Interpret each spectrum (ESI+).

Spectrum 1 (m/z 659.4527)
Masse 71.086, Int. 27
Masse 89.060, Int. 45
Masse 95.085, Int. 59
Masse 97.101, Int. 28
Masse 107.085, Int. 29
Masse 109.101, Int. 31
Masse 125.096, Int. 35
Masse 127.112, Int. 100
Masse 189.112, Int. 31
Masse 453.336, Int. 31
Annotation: Ion formula probably C39H63O8+. This ion alone may not settle the call. Estimated probability 0.54. RT = 7.7 min.
Peaks: 453.336 C30H45O3+; 189.112 C9H17O4+; 127.112 C8H15O+; 125.096 C8H13O+; 109.101 C8H13+; 107.085 C8H11+; 97.101 C7H13+; 95.085 C7H11+; 71.086 C5H11+

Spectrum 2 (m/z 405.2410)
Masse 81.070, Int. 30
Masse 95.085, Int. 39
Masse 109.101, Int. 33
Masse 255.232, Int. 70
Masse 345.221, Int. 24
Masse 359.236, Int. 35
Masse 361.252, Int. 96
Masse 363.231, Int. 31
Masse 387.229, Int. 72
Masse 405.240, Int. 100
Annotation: Ion formula probably C25H34NaO3+. This ion alone may not settle the call. Estimated probability 0.52. RT = 7.7 min.
Peaks: 405.240 precursor; 387.229 C25H32NaO2+; 363.231 C25H31O2+; 345.221 C25H29O+; 109.101 C8H13+; 95.085 C7H11+; 81.070 C6H9+

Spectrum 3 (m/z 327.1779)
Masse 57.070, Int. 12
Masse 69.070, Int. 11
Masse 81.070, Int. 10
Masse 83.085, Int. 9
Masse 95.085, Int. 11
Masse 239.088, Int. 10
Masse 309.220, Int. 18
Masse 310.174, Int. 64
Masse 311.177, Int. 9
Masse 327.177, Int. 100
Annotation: Ion formula probably C15H28NaO6+. This ion alone may not settle the call. Estimated probability 0.54. RT = 7.7 min.
Peaks: 327.177 precursor; 239.088 C10H16NaO5+; 95.085 C7H11+; 83.085 C6H11+; 81.070 C6H9+; 69.070 C5H9+; 57.070 C4H9+

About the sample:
Source given for the study: built environment
Mass spectrometer: Q Exactive
Sample: extract: 50% ethanol; setting: teaching building; method: C18 positive ESI Q Exactive Plus; material: cloth surface swab; surface location: elevatorFloor
Dataset: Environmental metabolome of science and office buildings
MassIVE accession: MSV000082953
